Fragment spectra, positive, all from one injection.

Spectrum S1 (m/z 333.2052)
81.070 ... 19 C6H9+ | 95.085 ... 20 C7H11+ | 107.086 ... 42 C8H11+ | 109.101 ... 28 C8H13+ | 121.101 ... 19 C9H13+ | 131.086 ... 26 C10H11+ | 133.101 ... 20 C10H13+ | 145.101 ... 28 C11H13+ | 147.081 ... 47 C10H11O+ | 148.084 ... 36 | 195.117 ... 20 | 197.133 ... 21 C15H17+ | 210.113 ... 39 | 251.179 ... 71 C19H23+ | 257.128 ... 100 | 269.189 ... 32 C19H25O+ | 285.123 ... 98 | 297.184 ... 39 C20H25O2+ | 302.161 ... 38 | 303.133 ... 78 | 315.195 ... 42 C20H27O3+ | 333.205 ... 44 C20H29O4+ (precursor)
Call: C20H29O4+; most likely C20H28O4 as [M+H]+. No structure assigned. Estimated probability 0.87. It comes off at 3.1 min.

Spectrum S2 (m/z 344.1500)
70.065 ... 15 C4H8N+ | 81.070 ... 17 C6H9+ | 86.096 ... 31 C5H12N+ | 93.070 ... 15 C7H9+ | 95.086 ... 21 C7H11+ | 107.086 ... 16 C8H11+ | 109.101 ... 18 C8H13+ | 121.101 ... 17 C9H13+ | 126.022 ... 35 C2H8NO3S+ | 135.081 ... 47 C9H11O+ | 137.096 ... 14 C9H13O+ | 147.117 ... 13 C11H15+ | 163.075 ... 20 C10H11O2+ | 175.112 ... 26 C12H15O+ | 177.127 ... 100 C12H17O+ | 178.132 ... 14 | 191.143 ... 33 C13H19O+ | 202.017 ... 26 C7H8NO4S+ | 219.138 ... 34 C14H19O2+ | 282.115 ... 19 C14H20NO3S+ | 299.164 ... 18 | 328.121 ... 20 C15H22NO5S+
Call: C16H26NO5S+; most likely C16H25NO5S as [M+H]+. No structure assigned. Estimated probability 0.71. It comes off at 3.1 min.

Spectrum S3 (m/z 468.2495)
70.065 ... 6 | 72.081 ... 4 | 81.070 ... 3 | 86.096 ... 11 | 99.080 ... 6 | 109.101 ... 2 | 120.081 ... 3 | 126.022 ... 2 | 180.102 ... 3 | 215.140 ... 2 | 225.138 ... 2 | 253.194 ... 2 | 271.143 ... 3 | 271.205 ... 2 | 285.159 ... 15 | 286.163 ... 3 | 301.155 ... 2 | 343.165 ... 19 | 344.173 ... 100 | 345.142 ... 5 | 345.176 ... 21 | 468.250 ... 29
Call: Formula candidates: C26H34N3O5+, score 0.46. Low-mass fragments fit 86.096 C5H12N+, 70.065 C4H8N+. It comes off at 3.1 min.

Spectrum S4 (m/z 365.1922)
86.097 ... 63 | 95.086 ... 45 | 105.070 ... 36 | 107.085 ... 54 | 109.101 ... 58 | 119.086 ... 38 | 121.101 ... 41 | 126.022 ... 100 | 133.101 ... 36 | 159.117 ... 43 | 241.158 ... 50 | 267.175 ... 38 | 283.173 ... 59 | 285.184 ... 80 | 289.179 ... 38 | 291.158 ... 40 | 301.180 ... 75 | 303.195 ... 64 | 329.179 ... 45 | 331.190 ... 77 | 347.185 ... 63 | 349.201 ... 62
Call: Low-mass fragments fit 159.117 C12H15+, 133.101 C10H13+, 121.101 C9H13+, 119.086 C9H11+, 109.101 C8H13+, 107.085 C8H11+, 105.070 C8H9+, 95.086 C7H11+, 86.097 C5H12N+. Often a marker: 86.097 (leucine or isoleucine immonium); isomers are possible. It comes off at 3.1 min.

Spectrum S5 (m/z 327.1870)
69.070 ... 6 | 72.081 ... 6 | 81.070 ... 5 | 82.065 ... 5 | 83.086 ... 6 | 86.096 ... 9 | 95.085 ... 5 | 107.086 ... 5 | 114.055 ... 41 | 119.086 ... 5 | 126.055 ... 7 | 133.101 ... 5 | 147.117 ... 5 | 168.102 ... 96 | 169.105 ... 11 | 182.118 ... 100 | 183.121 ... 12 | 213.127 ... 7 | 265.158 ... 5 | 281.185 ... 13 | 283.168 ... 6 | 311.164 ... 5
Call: Formula candidates: C11H27N4O7+, score 0.11. Low-mass fragments fit 147.117 C11H15+, 119.086 C9H11+, 114.055 C5H8NO2+, 107.086 C8H11+, 95.085 C7H11+, 86.096 C5H12N+, 83.086 C6H11+, 72.081 C4H10N+, 69.070 C5H9+. It comes off at 3.2 min.

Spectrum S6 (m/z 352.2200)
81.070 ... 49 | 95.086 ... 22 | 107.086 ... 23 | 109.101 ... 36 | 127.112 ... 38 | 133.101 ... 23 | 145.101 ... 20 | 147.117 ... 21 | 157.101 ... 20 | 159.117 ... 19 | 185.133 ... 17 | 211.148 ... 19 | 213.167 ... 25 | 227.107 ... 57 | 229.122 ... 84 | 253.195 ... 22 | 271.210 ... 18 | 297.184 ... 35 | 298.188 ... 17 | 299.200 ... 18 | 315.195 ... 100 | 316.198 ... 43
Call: Probably not a sample metabolite as such: calcium adduct ion, CaC15H38NO3S+. Estimated probability 0.51. It comes off at 3.1 min.

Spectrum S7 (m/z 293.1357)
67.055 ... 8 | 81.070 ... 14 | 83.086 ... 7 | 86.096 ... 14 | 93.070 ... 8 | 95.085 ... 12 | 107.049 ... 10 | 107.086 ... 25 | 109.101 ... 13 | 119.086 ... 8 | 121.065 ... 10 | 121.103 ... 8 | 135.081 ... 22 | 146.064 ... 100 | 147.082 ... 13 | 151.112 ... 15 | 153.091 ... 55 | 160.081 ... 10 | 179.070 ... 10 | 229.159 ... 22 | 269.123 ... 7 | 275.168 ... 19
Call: Low-mass fragments fit 119.086 C9H11+, 109.101 C8H13+, 107.086 C8H11+, 95.085 C7H11+, 93.070 C7H9+, 86.096 C5H12N+, 83.086 C6H11+, 81.070 C6H9+, 67.055 C5H7+. It comes off at 3.1 min.

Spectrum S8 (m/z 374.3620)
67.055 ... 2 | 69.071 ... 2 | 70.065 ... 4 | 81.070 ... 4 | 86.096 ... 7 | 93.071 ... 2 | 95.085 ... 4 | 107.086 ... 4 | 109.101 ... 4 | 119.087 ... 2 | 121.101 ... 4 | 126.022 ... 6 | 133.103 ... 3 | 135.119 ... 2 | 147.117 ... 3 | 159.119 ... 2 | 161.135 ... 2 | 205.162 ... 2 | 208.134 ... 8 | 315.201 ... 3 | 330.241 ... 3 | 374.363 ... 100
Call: Low-mass fragments fit 147.117 C11H15+, 121.101 C9H13+, 109.101 C8H13+, 107.086 C8H11+, 95.085 C7H11+, 93.071 C7H9+, 86.096 C5H12N+, 81.070 C6H9+, 70.065 C4H8N+, 69.071 C5H9+, 67.055 C5H7+. Often a marker: 86.096 (leucine or isoleucine immonium), 70.065 (proline immonium); isomers are possible. It comes off at 3.1 min.

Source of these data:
Organism: Mus musculus
Instrument: Q Exactive
Preparation in this study: Fecal samples extracted and analysed by reversed-phase LC-MS/MS on a Q Exactive in positive mode; features detected and networked with GNPS, m/z 75-1000.
Sample metadata: genotype: Ldlr knockout; method: RPLC positive mode Q Exactive; health: healthy; medium: high-fat diet; material: feces; treatment: air (control); time: age 12 weeks
Study: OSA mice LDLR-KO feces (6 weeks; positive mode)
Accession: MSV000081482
